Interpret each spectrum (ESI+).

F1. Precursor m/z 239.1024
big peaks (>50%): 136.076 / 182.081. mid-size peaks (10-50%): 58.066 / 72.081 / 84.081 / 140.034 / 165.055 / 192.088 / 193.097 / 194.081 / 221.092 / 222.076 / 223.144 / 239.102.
[M+H]+ of C11H14N2O4; a weak lead is Gly-Tyr, NCC(=O)NC(Cc1ccc(O)cc1)C(=O)O or something close to it. Likely class: Carboxylic acids and derivatives. Estimated probability 0.63. Retention 27 s.
Candidates for C11H14N2O4 [M+H]+, with the chance of each: Gly-Tyr, NCC(=O)NC(Cc1ccc(O)cc1)C(=O)O 0.63; other 0.37
Peaks: 58.066 C3H8N+; 72.081 C4H10N+; 84.081 C5H10N+; 136.076 C8H10NO+; 140.034 C6H6NO3+; 165.055 C9H9O3+; 182.081 C9H12NO3+; 193.097 C10H13N2O2+; 194.081 C10H12NO3+; 221.092 C11H13N2O3+; 222.076 C11H12NO4+; 239.102 precursor

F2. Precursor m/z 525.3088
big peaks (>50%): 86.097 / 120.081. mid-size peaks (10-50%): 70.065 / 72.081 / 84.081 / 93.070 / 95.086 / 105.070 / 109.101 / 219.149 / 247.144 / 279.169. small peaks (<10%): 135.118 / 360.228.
Likely formula C29H40N4O5 ([M+H]+, ion C29H41N4O5+). Estimated probability 0.90. Retention 238 s.
Candidates for C29H40N4O5 [M+H]+, with the chance of each: CC(C)CC(NC(=O)C(NC(=O)C(N)Cc1ccccc1)C(C)C)C(=O)NC(Cc1ccccc1)C(=O)O (in silico) 0.18; CCC(C)C(NC(=O)C(NC(=O)C(N)Cc1ccccc1)C(C)C)C(=O)NC(Cc1ccccc1)C(=O)O (in silico) 0.05; other 0.77
Peaks: 70.065 C4H8N+; 72.081 C4H10N+; 84.081 C5H10N+; 86.097 C5H12N+; 93.070 C7H9+; 95.086 C7H11+; 105.070 C8H9+; 109.101 C8H13+; 120.081 C8H10N+; 135.118 C10H15+; 219.149 C13H19N2O+; 247.144 C14H19N2O2+; 279.169 C15H23N2O3+; 360.228 C20H30N3O3+

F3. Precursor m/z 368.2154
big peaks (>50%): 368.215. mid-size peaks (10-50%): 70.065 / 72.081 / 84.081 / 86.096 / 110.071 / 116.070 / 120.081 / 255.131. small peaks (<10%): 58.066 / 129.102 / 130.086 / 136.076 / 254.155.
Low-mass fragments fit 136.076 C8H10NO+, 130.086 C6H12NO2+, 120.081 C8H10N+, 116.070 C5H10NO2+, 110.071 C5H8N3+, 86.096 C5H12N+, 84.081 C5H10N+, 72.081 C4H10N+, 70.065 C4H8N+, 58.066 C3H8N+. Possible markers: 136.076 (tyrosine immonium), 120.081 (phenylalanine immonium), 110.071 (histidine immonium). Formula: undetermined. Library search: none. Retention 167 s.

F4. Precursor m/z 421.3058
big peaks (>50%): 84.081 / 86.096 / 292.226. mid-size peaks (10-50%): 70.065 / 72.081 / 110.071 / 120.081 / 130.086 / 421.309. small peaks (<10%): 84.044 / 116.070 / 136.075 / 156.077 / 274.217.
Candidate ion formulas, none certain: C24H41N2O4+ (80% of fragment height). If right, neutral C24H40N2O4, [M+H]+. If C24H41N2O4+: fragments: 292.226 C18H30NO2+, 274.217 C18H28NO+, 136.075 C8H10NO+, 130.086 C6H12NO2+, 120.081 C8H10N+, 116.070 C5H10NO2+, 86.096 C5H12N+, 84.081 C5H10N+, 84.044 C4H6NO+, 72.081 C4H10N+, 70.065 C4H8N+. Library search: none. Retention 197 s.

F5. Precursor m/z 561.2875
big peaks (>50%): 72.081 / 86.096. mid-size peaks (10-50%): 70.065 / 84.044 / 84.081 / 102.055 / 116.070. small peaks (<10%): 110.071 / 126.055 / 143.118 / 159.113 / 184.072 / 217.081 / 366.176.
Likely formula C23H40N6O10 ([M+H]+, ion C23H41N6O10+). A better scan would help confirm this. Estimated probability 0.89. Retention 141 s.
Peaks: 70.065 C4H8N+; 72.081 C4H10N+; 84.044 C4H6NO+; 84.081 C5H10N+; 86.096 C5H12N+; 102.055 C4H8NO2+; 110.071 C5H8N3+; 116.070 C5H10NO2+; 126.055 C6H8NO2+; 143.118 C7H15N2O+; 159.113 C7H15N2O2+; 184.072 C7H10N3O3+; 217.081 C8H13N2O5+

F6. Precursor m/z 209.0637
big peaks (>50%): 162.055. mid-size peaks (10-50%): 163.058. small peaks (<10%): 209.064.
Likely formula C10H9NO4 ([M+H]+, ion C10H10NO4+). What was isolated is the M+1 isotope of that ion. Estimated probability 0.85. Retention 90 s.

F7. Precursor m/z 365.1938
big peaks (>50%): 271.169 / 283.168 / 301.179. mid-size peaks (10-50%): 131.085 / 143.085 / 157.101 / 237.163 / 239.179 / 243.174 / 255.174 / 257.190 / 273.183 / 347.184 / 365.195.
Mass differences fit H2O to 347.184, CH2O2 + H2O to 301.179. Low-mass fragments fit 157.101 C12H13+, 143.085 C11H11+, 131.085 C10H11+. Formula: undetermined. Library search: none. Retention 194 s.

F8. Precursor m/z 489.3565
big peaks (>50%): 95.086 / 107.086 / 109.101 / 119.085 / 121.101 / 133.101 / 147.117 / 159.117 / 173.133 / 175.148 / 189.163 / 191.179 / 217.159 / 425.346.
Likely formula C30H48O5 ([M+H]+, ion C30H49O5+). Estimated probability 0.82. Retention 311 s.
Peaks: 95.086 C7H11+; 107.086 C8H11+; 109.101 C8H13+; 119.085 C9H11+; 121.101 C9H13+; 133.101 C10H13+; 147.117 C11H15+; 159.117 C12H15+; 173.133 C13H17+; 175.148 C13H19+; 189.163 C14H21+; 191.179 C14H23+; 217.159 C15H21O+

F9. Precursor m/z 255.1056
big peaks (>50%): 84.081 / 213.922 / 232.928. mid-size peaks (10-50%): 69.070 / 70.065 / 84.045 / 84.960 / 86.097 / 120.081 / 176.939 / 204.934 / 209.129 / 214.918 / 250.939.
Low-mass fragments fit 84.045 C4H6NO+, 70.065 C4H8N+, 69.070 C5H9+. Possible markers: 84.045 (glutamate or glutamine fragment), 70.065 (proline immonium). Formula: undetermined. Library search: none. Retention 121 s.

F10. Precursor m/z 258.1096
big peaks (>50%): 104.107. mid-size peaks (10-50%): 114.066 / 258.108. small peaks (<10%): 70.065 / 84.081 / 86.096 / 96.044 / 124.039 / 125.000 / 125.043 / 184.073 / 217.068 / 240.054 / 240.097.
Candidate ion formulas, none certain: C8H21NO6P+ (56% of fragment height). If right, neutral C8H20NO6P, [M+H]+. If C8H21NO6P+: main product ions: 184.073 C5H15NO4P+, 125.000 C2H6O4P+, 124.039 C6H6NO2+, 104.107 C5H14NO+, 96.044 C5H6NO+, 86.096 C5H12N+, 84.081 C5H10N+. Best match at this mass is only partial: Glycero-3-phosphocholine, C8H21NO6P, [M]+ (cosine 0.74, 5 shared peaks). Retention 19 s.

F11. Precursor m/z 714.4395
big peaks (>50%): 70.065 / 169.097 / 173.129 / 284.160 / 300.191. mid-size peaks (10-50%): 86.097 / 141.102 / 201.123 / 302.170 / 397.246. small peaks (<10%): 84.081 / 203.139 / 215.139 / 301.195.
Low-mass fragments fit 173.129 C8H17N2O2+, 169.097 C8H13N2O2+, 141.102 C7H13N2O+, 86.097 C5H12N+, 84.081 C5H10N+, 70.065 C4H8N+. Possible markers: 86.097 (leucine or isoleucine immonium), 70.065 (proline immonium). Formula: undetermined. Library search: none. Retention 221 s.

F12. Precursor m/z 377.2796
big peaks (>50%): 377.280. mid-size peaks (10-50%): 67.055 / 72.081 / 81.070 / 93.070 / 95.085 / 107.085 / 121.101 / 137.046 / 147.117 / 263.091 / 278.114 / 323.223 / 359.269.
Tentative composition C22H37N2O3+. Estimated probability 0.68. Retention 258 s.
Peaks: 67.055 C5H7+; 72.081 C4H10N+; 81.070 C6H9+; 93.070 C7H9+; 95.085 C7H11+; 107.085 C8H11+; 121.101 C9H13+; 147.117 C11H15+; 359.269 C22H35N2O2+; 377.280 precursor

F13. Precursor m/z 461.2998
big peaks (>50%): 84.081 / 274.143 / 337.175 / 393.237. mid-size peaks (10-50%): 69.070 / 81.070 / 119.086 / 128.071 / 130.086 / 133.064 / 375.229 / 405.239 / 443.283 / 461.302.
Likely formula C26H40N2O5 ([M+H]+, ion C26H41N2O5+). Estimated probability 0.87. Retention 282 s.
Peaks: 69.070 C5H9+; 81.070 C6H9+; 84.081 C5H10N+; 119.086 C9H11+; 128.071 C6H10NO2+; 130.086 C6H12NO2+; 133.064 C9H9O+; 274.143 C16H20NO3+; 337.175 C17H25N2O5+; 375.229 C21H31N2O4+; 393.237 C21H33N2O5+; 405.239 C22H33N2O5+; 461.302 precursor

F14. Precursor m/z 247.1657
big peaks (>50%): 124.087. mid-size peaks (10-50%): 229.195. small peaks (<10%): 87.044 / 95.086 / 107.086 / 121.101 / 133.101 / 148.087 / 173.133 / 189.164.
Possibly a dimer of the ion at 124.087. Low-mass fragments fit 124.087 C6H10N3+, 95.086 C7H11+, 87.044 C4H7O2+. Formula: undetermined. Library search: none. Retention 427 s.

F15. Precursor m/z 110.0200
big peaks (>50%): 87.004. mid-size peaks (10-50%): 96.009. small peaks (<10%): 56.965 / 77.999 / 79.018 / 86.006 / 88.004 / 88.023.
Probably not a sample metabolite as such: magnesium adduct ion, MgC2H7O2Na+. Estimated probability 0.81. Retention 52 s.

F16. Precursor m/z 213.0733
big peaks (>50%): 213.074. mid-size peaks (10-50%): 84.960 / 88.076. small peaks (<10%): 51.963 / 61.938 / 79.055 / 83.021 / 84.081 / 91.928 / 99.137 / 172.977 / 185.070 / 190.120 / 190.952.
Formula: undetermined. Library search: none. Retention 103 s.

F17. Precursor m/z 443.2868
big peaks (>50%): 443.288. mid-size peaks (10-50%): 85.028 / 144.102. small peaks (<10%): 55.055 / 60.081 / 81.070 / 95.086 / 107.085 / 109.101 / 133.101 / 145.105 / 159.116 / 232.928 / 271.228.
Low-mass fragments fit 144.102 C7H14NO2+, 133.101 C10H13+, 109.101 C8H13+, 107.085 C8H11+, 95.086 C7H11+, 85.028 C4H5O2+, 81.070 C6H9+, 60.081 C3H10N+, 55.055 C4H7+. Possible markers: 85.028 (the acylcarnitine marker). Formula: undetermined. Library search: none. Retention 316 s.

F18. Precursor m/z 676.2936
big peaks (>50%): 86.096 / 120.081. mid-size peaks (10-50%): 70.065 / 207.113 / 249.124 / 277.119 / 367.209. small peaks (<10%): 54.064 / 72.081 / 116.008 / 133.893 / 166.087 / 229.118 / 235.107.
Tentative composition C35H42N5O9+. A better scan would help confirm this. Estimated probability 0.61. Retention 222 s.
Candidates for C35H41N5O9 [M+H]+, with the chance of each: NC(Cc1ccccc1)C(=O)NC(CCC(=O)O)C(=O)NC(CO)C(=O)NC(Cc1ccccc1)C(=O)NC(Cc1ccccc1)C(=O)O (in silico) 0.10; other 0.90
Peaks: 70.065 C4H8N+; 72.081 C4H10N+; 86.096 C5H12N+; 120.081 C8H10N+; 166.087 C9H12NO2+; 207.113 C11H15N2O2+; 229.118 C10H17N2O4+; 235.107 C12H15N2O3+; 249.124 C13H17N2O3+; 277.119 C14H17N2O4+; 367.209 C15H31N2O8+

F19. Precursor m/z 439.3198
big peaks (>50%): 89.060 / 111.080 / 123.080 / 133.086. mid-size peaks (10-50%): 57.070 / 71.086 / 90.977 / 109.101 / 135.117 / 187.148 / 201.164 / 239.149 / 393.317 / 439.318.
Low-mass fragments fit 135.117 C10H15+, 133.086 C6H13O3+, 123.080 C8H11O+, 111.080 C7H11O+, 109.101 C8H13+, 89.060 C4H9O2+, 71.086 C5H11+, 57.070 C4H9+. Possible markers: 133.086 (polyethylene glycol unit), 89.060 (polyethylene glycol unit). Formula: undetermined. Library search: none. Retention 443 s.

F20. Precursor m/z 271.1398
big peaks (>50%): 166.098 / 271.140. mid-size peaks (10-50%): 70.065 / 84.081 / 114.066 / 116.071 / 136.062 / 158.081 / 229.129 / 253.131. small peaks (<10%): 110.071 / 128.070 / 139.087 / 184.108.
Tentatively CC(=O)NC(CCCNc1nc(O)c(C)[nH]1)C(=O)O (C11H18N4O4, [M+H]+). Likely class: Carboxylic acids and derivatives. Estimated probability 0.65. Retention 22 s.
Candidates for C11H18N4O4 [M+H]+, with the chance of each: CC(=O)NC(CCCNc1nc(O)c(C)[nH]1)C(=O)O 0.65; other 0.35
Peaks: 70.065 C4H8N+; 84.081 C5H10N+; 110.071 C5H8N3+; 114.066 C4H8N3O+; 116.071 C5H10NO2+; 128.070 C6H10NO2+; 139.087 C7H11N2O+; 158.081 C7H12NO3+; 166.098 C8H12N3O+; 184.108 C8H14N3O2+; 229.129 C9H17N4O3+; 271.140 precursor

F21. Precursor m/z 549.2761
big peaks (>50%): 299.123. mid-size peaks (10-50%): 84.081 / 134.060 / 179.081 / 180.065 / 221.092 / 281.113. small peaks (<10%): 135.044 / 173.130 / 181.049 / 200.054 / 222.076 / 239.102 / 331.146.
Low-mass fragments fit 84.081 C5H10N+. Candidate ion formulas, none certain: C23H41N4O11+ (82% of fragment height). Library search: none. Retention 69 s.

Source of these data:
Organism or sample type: Mus musculus
MS platform: Q Exactive
Preparation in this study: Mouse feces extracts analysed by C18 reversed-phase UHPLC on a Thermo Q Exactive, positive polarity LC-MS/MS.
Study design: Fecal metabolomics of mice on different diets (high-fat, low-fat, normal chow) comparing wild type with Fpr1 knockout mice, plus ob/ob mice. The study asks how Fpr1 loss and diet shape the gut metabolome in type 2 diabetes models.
Medium: normal chow diet
Material: feces
Genotype: wild type
Title: SEED - Fpr1
Keywords: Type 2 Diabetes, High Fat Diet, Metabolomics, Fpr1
